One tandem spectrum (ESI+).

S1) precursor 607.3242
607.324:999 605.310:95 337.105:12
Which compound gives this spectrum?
Best ion formula, uncertain: C34H48NaO8+. Retention time: 7.5 min.

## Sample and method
Instrument: maXis
Sample metadata: method: C18 RP-UHPLC, positive, Bruker maXis Impact; run type: blank
Data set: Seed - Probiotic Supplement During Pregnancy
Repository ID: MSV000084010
